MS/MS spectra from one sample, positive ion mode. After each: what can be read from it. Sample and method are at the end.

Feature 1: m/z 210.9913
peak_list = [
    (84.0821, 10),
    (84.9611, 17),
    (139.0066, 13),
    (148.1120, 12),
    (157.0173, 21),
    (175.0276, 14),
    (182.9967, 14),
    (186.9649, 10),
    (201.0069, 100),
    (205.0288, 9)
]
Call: Reads as calcium adduct ion (CaC7H7O5+). Retention time: 1.5 min.

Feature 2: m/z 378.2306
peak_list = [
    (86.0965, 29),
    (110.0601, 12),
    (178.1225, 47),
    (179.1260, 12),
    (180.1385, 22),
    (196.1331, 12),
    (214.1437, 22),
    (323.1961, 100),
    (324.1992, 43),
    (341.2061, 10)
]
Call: Low-mass fragments fit 110.0601 C6H8NO+, 86.0965 C5H12N+. Retention time: 1.4 min.

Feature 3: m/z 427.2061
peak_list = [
    (121.0647, 18, "C8H9O+"),
    (122.0599, 22, "C7H8NO+"),
    (136.0757, 24, "C8H10NO+"),
    (145.1335, 24, "C7H17N2O+"),
    (164.1070, 40, "C10H14NO+"),
    (179.1154, 16),
    (200.1278, 15, "C10H18NO3+"),
    (221.1262, 17),
    (373.1757, 100, "C20H25N2O5+"),
    (427.2063, 29, "C20H31N2O8+ (precursor)")
]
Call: C20H31N2O8+; most likely C20H30N2O8 as [M+H]+. No structure assigned. This scan alone may not settle the call. Retention time: 1.1 min.
Candidates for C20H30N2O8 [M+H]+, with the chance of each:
  CC(C)C(NC(=O)C(Cc1ccccc1)NCC(=O)C(O)C(O)C(O)CO)C(=O)O (in silico), p=0.10
  not listed, p=0.90

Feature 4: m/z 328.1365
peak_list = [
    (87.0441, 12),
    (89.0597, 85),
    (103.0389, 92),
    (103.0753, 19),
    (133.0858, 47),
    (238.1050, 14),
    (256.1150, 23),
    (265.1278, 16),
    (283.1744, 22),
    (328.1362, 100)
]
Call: Low-mass fragments fit 103.0753 C5H11O2+, 103.0389 C4H7O3+, 89.0597 C4H9O2+, 87.0441 C4H7O2+. Candidate ion formulas, none certain: C13H23NNaO7+ (score 0.16, explains 81%). Retention time: 1.6 min.

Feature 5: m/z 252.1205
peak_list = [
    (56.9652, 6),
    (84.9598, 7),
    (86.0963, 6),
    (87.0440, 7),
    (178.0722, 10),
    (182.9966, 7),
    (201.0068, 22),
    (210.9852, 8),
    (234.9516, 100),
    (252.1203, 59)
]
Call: Best ion formula, uncertain: C11H19NNaO4+. This ion alone may not settle the call. Much of the strong signal is not assigned to this ion. Retention time: 1.5 min.

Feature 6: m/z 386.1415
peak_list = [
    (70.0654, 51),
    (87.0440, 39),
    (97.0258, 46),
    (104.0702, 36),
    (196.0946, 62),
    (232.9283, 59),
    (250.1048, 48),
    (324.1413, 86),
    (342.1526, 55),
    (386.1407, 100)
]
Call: Precursor loses CO2 to 342.1526. Low-mass fragments fit 104.0702 C4H10NO2+, 87.0440 C4H7O2+, 70.0654 C4H8N+. Retention time: 1.2 min.

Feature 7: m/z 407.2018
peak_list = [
    (86.0965, 42, "C5H12N+"),
    (95.0491, 100, "C6H7O+"),
    (111.0440, 33, "C6H7O2+"),
    (132.1020, 32, "C6H14NO2+"),
    (176.0706, 40, "C10H10NO2+"),
    (188.0706, 97, "C11H10NO2+"),
    (194.0812, 56, "C10H12NO3+"),
    (222.0762, 62, "C11H12NO4+"),
    (335.1596, 46, "C17H23N2O5+"),
    (353.1703, 94, "C17H25N2O6+")
]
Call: C17H31N2O9+; most likely C17H30N2O9 as [M+H]+. No structure assigned. Retention time: 1.3 min.

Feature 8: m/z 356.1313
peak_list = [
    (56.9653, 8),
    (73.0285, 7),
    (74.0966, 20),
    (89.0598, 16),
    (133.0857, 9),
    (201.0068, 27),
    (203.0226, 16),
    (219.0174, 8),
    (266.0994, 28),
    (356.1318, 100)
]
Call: Low-mass fragments fit 89.0598 C4H9O2+, 74.0966 C4H12N+, 73.0285 C3H5O2+. Retention time: 1.1 min.

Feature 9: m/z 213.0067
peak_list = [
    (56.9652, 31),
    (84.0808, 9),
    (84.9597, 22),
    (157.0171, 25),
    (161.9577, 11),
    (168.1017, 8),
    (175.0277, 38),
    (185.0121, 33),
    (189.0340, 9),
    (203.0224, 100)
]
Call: Reads as calcium adduct ion (CaC8H8NO2Na+). Retention time: 1.5 min.

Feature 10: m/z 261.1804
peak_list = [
    (60.0442, 14, "C2H6NO+"),
    (82.0652, 30, "C5H8N+"),
    (85.0649, 14, "C5H9O+"),
    (100.0756, 13, "C5H10NO+"),
    (128.0705, 65, "C6H10NO2+"),
    (128.1070, 16, "C7H14NO+"),
    (142.0862, 29, "C7H12NO2+"),
    (170.0808, 17),
    (174.1125, 51, "C8H16NO3+"),
    (216.1232, 100, "C10H18NO4+")
]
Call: Best ion formula, uncertain: C12H25N2O4+. Retention time: 1.6 min.

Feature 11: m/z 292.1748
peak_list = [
    (84.9597, 42),
    (95.0491, 32, "C6H7O+"),
    (101.0597, 42, "C5H9O2+"),
    (129.0909, 48, "C7H13O2+"),
    (201.0068, 23),
    (238.1436, 59, "C13H20NO3+"),
    (247.0485, 18),
    (256.1541, 60, "C13H22NO4+"),
    (274.1644, 100, "C13H24NO5+"),
    (275.0434, 19)
]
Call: Best ion formula, uncertain: C13H26NO6+. Retention time: 1.1 min.

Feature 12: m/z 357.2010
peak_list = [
    (70.0654, 43, "C4H8N+"),
    (74.0966, 48, "C4H12N+"),
    (89.0597, 44, "C4H9O2+"),
    (116.0705, 36, "C5H10NO2+"),
    (178.1225, 65, "C11H16NO+"),
    (214.1436, 95, "C11H20NO3+"),
    (266.1001, 22),
    (321.1803, 100, "C17H25N2O4+"),
    (339.1922, 25, "C17H27N2O5+"),
    (357.2020, 31, "C17H29N2O6+ (precursor)")
]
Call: C17H29N2O6+; most likely C17H28N2O6 as [M+H]+. No structure assigned. Retention time: 1.3 min.

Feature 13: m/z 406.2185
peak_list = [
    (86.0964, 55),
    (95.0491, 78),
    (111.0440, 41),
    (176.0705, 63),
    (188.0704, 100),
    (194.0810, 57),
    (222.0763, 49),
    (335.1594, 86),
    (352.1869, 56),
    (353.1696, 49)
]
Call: Precursor loses 3 H2O to 352.1869. Low-mass fragments fit 111.0440 C6H7O2+, 95.0491 C6H7O+, 86.0964 C5H12N+. Retention time: 1.1 min.

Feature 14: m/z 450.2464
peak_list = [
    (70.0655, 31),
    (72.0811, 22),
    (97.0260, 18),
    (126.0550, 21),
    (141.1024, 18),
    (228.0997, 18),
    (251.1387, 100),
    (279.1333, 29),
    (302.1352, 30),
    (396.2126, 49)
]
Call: Low-mass fragments fit 141.1024 C7H13N2O+, 126.0550 C6H8NO2+, 72.0811 C4H10N+, 70.0655 C4H8N+. Retention time: 1.5 min.

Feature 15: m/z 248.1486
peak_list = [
    (82.0652, 31, "C5H8N+"),
    (84.9597, 30),
    (98.9753, 24),
    (100.0756, 18, "C5H10NO+"),
    (116.9858, 17),
    (127.0865, 14),
    (142.0862, 100, "C7H12NO2+"),
    (158.9965, 20),
    (162.9914, 20),
    (192.9104, 17)
]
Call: C11H22NO5+; most likely C11H21NO5 as [M+H]+. No structure assigned. This scan alone may not settle the call. Retention time: 1.4 min.
Candidates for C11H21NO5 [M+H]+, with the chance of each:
  5-[(2,4-dihydroxy-3,3-dimethylbutanoyl)amino]pentanoic acid, CC(C)(CO)C(O)C(=O)NCCCCC(=O)O (in silico), p=0.11
  CC(O)C(=O)CCNC(=O)C(O)C(C)(C)CO, p=0.03
  not listed, p=0.86

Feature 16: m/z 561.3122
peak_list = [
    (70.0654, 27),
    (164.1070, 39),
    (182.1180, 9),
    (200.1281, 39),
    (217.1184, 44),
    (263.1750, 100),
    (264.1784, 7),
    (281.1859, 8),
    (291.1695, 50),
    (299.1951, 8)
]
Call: Low-mass fragments fit 164.1070 C10H14NO+, 70.0654 C4H8N+. Candidate ion formulas, none certain: C25H45N4O10+ (score 0.17, explains 91%). Retention time: 1.5 min.

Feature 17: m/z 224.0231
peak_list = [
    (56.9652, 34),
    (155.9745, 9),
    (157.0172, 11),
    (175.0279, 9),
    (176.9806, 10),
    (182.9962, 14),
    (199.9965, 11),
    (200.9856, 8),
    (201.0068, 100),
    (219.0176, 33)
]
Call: Reads as calcium adduct ion (CaC8H10NO4+). Retention time: 1.5 min.

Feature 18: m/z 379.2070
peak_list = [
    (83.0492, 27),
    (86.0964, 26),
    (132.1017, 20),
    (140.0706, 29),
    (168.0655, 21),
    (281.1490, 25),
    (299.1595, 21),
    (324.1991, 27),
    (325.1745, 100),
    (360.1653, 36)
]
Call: Precursor loses 3 H2O to 325.1745. Candidate ion formulas, none certain: C16H31N2O8+ (score 0.89, explains 84%). If right, neutral C16H30N2O8, [M+H]+. If C16H31N2O8+: assigned ions: 325.1745 C16H25N2O5+, 299.1595 C14H23N2O5+, 281.1490 C14H21N2O4+, 168.0655 C8H10NO3+, 140.0706 C7H10NO2+, 132.1017 C6H14NO2+, 86.0964 C5H12N+, 83.0492 C5H7O+. Retention time: 1.3 min.

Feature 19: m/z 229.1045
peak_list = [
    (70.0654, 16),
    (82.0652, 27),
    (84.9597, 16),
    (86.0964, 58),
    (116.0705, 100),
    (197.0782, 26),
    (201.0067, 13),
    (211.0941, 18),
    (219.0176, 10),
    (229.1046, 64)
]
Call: Precursor loses H2O to 211.0941, CH4O to 197.0782. Low-mass fragments fit 86.0964 C5H12N+, 82.0652 C5H8N+, 70.0654 C4H8N+. Retention time: 1.2 min.

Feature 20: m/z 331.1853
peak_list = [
    (70.0654, 20, "C4H8N+"),
    (86.0964, 20, "C5H12N+"),
    (87.0441, 67, "C4H7O2+"),
    (89.0597, 27, "C4H9O2+"),
    (136.0756, 78, "C8H10NO+"),
    (138.0915, 25, "C8H12NO+"),
    (154.0863, 18, "C8H12NO2+"),
    (172.0969, 16, "C8H14NO3+"),
    (249.1596, 21, "C14H21N2O2+"),
    (295.1646, 100, "C15H23N2O4+")
]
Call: Best ion formula, uncertain: C15H27N2O6+. Retention time: 1.4 min.

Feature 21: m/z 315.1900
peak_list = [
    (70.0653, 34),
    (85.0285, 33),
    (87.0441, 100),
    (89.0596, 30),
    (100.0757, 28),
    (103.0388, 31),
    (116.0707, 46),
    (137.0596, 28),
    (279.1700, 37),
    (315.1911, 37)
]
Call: Precursor loses 2 H2O to 279.1700. Candidate ion formulas, none certain: C15H27N2O5+ (score 0.58, explains 74%). If right, neutral C15H26N2O5, [M+H]+. If C15H27N2O5+: fragments: 279.1700 C15H23N2O3+, 137.0596 C8H9O2+, 116.0707 C5H10NO2+, 103.0388 C4H7O3+, 100.0757 C5H10NO+, 89.0596 C4H9O2+, 87.0441 C4H7O2+, 85.0285 C4H5O2+, 70.0653 C4H8N+. Retention time: 1.6 min.

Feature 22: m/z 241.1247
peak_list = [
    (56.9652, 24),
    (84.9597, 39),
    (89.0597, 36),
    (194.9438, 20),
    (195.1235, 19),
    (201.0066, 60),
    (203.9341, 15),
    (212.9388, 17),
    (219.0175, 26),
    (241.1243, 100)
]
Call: Low-mass fragments fit 89.0597 C4H9O2+. Retention time: 1.5 min.

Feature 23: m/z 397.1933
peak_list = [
    (70.0654, 100, "C4H8N+"),
    (86.0965, 21, "C5H12N+"),
    (110.0712, 30),
    (136.0754, 31, "C8H10NO+"),
    (138.0525, 24, "C5H9NNaO2+"),
    (196.0952, 17, "C8H15NNaO3+"),
    (251.1361, 51, "C11H20N2NaO3+"),
    (361.1745, 19),
    (378.8710, 31),
    (397.1960, 84, "C17H30N2NaO7+ (precursor)")
]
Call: C17H30N2NaO7+; most likely C17H30N2O7 as [M+Na]+. No structure assigned. This ion alone may not settle the call. Retention time: 1.3 min.

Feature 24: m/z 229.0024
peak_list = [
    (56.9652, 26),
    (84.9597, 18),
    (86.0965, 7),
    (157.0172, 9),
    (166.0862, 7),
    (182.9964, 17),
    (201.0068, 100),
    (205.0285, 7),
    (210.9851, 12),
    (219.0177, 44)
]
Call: Reads as calcium adduct ion (CaC7H9O6+). Retention time: 1.5 min.

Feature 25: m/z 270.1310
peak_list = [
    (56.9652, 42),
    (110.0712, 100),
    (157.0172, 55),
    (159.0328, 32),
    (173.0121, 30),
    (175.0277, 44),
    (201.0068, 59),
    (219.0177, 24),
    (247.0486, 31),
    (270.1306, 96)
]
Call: Best ion formula, uncertain: C11H21NNaO5+. This ion alone may not settle the call. Much of the strong signal is not assigned to this ion. Retention time: 1.1 min.

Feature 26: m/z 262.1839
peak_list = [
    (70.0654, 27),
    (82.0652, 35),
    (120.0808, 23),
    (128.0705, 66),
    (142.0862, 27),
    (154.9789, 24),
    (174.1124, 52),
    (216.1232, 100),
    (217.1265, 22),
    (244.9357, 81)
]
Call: Low-mass fragments fit 70.0654 C4H8N+. Retention time: 1.6 min.

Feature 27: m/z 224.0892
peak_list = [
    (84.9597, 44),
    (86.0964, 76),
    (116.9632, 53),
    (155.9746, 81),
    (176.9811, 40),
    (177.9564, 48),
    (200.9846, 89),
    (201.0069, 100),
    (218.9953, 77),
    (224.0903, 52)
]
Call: Best ion formula, uncertain: C9H15NNaO4+. This ion alone may not settle the call. Much of the strong signal is not assigned to this ion. Retention time: 1.3 min.

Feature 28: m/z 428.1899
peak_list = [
    (121.0647, 100, "C8H9O+"),
    (122.0600, 12, "C7H8NO+"),
    (145.1334, 26),
    (264.1226, 28, "C14H18NO4+"),
    (266.1380, 15, "C14H20NO4+"),
    (272.1122, 18, "C12H18NO6+"),
    (282.1321, 16),
    (373.1758, 20),
    (392.1698, 18, "C20H26NO7+"),
    (410.1808, 94, "C20H28NO8+")
]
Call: Best ion formula, uncertain: C20H30NO9+. Retention time: 1.4 min.

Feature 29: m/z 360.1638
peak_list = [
    (86.0965, 68, "C5H12N+"),
    (102.0912, 51, "C5H12NO+"),
    (196.0968, 62, "C10H14NO3+"),
    (200.1277, 75, "C10H18NO3+"),
    (214.1071, 76, "C10H16NO4+"),
    (231.1100, 67),
    (307.1639, 100),
    (325.1753, 67),
    (342.1542, 87, "C16H24NO7+"),
    (360.1649, 87, "C16H26NO8+ (precursor)")
]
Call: Ion formula C16H26NO8+; adduct and structure open. Retention time: 1.1 min.

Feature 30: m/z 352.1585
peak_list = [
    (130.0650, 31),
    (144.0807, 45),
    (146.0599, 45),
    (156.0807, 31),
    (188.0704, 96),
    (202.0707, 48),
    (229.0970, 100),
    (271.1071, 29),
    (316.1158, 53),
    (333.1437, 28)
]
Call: Reads as calcium adduct ion (CaC17H29N2OCl+). Retention time: 1.2 min.

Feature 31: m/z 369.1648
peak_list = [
    (83.0492, 15, "C5H7O+"),
    (86.0965, 17, "C5H12N+"),
    (89.0597, 14, "C4H9O2+"),
    (120.0807, 49, "C8H10N+"),
    (147.1169, 17, "C11H15+"),
    (185.0961, 14, "C13H13O+"),
    (212.1070, 40, "C14H14NO+"),
    (233.0922, 13, "C12H13N2O3+"),
    (315.1331, 100, "C17H19N2O4+"),
    (322.1252, 32)
]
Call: Best ion formula, uncertain: C17H25N2O7+. This ion alone may not settle the call. Retention time: 1.1 min.

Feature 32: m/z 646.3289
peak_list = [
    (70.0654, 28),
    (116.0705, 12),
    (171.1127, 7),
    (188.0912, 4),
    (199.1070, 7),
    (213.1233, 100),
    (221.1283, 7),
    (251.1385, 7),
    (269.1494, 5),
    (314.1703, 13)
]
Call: Low-mass fragments fit 171.1127 C8H15N2O2+, 116.0705 C5H10NO2+, 70.0654 C4H8N+. Retention time: 1.5 min.

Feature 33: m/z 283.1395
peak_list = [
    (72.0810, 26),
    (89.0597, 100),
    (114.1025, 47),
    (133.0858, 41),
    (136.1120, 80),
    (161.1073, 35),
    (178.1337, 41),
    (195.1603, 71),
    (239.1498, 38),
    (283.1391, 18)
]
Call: Precursor loses CO2 to 239.1498. Candidate ion formulas, none certain: C12H19N4O4+ (score 0.76, explains 100%). If right, neutral C12H18N4O4, [M+H]+. If C12H19N4O4+: peaks explained: 239.1498 C11H19N4O2+, 195.1603 C10H19N4+, 178.1337 C10H16N3+, 161.1073 C10H13N2+, 136.1120 C9H14N+, 114.1025 C5H12N3+, 89.0597 C4H9O2+, 72.0810 C4H10N+. Retention time: 1.5 min.

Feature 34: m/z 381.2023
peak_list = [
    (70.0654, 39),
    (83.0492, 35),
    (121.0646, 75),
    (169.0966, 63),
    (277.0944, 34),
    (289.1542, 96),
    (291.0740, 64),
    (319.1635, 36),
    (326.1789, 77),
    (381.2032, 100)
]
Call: Low-mass fragments fit 121.0646 C8H9O+, 83.0492 C5H7O+, 70.0654 C4H8N+. Retention time: 1.1 min.

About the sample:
Species: Homo sapiens
Instrument: Q Exactive
Study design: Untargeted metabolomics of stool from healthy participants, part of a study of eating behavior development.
Clinical group: healthy
Method: C18 RP-UHPLC, Q Exactive, positive mode
Material: stool
Extract: ethanol-water (9:1)
Project: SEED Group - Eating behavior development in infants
Keywords: Metabolomics
